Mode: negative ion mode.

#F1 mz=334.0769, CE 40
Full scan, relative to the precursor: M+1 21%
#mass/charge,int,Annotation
334.0806,15,
301.0013,27,
266.0892,100,
215.9935,99,
176.0580,12,C9H8N2O2-•
150.0412,85,C5H4N5O-
133.0161,14,
82.9959,10,
Annotation: Ion formula C11H13N5NaO6-; adduct and structure open. Likely class: Purine nucleosides. This ion alone may not settle the call. tR 4.5 min.

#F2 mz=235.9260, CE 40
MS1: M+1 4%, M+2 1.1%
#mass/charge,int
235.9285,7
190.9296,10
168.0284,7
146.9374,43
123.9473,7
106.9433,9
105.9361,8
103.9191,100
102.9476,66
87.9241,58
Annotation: Likely inorganic or metal-containing ion. tR 4.4 min.

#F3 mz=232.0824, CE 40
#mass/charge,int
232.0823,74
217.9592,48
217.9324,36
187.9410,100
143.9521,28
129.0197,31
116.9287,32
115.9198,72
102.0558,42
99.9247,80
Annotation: Likely inorganic or metal-containing ion. The spectrum may be mixed. tR 4.5 min.

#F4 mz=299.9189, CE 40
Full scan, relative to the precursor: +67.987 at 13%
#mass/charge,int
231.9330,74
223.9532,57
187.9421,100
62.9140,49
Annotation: Likely inorganic or metal-containing ion. tR 4.5 min.

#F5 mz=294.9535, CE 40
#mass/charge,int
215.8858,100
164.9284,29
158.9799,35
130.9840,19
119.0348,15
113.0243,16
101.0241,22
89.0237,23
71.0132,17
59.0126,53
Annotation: Formula: undetermined. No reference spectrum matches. The spectrum may be mixed. tR 4.5 min.

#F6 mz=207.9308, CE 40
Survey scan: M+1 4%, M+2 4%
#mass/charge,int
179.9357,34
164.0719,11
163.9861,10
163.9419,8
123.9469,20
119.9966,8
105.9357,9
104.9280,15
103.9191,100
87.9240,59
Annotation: Likely inorganic or metal-containing ion. tR 4.4 min.

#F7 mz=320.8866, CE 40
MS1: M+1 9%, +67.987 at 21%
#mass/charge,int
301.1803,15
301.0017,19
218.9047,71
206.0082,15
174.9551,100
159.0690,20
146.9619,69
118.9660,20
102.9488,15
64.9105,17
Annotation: Likely inorganic or metal-containing ion. tR 4.4 min.

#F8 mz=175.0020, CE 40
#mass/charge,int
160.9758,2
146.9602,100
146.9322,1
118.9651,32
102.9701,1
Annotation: Likely inorganic or metal-containing ion. The spectrum may be mixed. tR 4.4 min.

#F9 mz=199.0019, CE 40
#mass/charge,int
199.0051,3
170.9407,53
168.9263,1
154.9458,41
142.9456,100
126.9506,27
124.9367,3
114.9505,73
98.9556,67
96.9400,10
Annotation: Likely inorganic or metal-containing ion. The spectrum may be mixed. tR 4.4 min.

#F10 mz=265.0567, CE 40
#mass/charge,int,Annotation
217.2388,100,
152.8948,22,
119.0349,20,C4H7O4-
113.0246,27,C5H5O3-
112.9854,27,
103.0400,49,C4H7O3-
89.0243,51,C3H5O3-
85.0286,25,C4H5O2-
71.0135,41,C3H3O2-
59.0126,74,C2H3O2-
Annotation: Ion formula probably C9H13O9-. A better scan would help confirm this. The spectrum may be mixed. tR 4.4 min.

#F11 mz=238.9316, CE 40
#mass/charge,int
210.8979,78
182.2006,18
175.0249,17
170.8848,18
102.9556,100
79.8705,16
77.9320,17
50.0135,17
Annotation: Likely inorganic or metal-containing ion. The spectrum may be mixed. tR 4.4 min.

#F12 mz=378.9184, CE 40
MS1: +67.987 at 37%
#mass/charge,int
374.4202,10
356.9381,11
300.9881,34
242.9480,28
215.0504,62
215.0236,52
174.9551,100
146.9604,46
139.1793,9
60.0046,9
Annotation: Likely inorganic or metal-containing ion. A better scan would help confirm this. tR 4.5 min.

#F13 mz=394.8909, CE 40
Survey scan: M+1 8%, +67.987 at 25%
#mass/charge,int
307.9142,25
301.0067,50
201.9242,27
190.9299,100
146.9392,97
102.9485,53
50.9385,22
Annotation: Likely inorganic or metal-containing ion. tR 4.5 min.

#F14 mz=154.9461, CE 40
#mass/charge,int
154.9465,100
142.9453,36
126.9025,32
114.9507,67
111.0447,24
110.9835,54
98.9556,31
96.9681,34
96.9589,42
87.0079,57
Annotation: Formula: undetermined. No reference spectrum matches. The spectrum may be mixed. tR 4.5 min.

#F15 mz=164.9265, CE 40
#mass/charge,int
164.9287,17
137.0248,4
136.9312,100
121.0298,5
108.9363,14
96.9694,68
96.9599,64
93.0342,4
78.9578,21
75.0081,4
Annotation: Likely inorganic or metal-containing ion. The spectrum may be mixed. tR 4.4 min.

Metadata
Species: Triticum aestivum
Acquired on: Thermo Q Exactive HF-X Orbitrap
Material: grain
Strain: Zhoumai 22
Method: negative polarity, C18
Extract: 80% methanol
Sample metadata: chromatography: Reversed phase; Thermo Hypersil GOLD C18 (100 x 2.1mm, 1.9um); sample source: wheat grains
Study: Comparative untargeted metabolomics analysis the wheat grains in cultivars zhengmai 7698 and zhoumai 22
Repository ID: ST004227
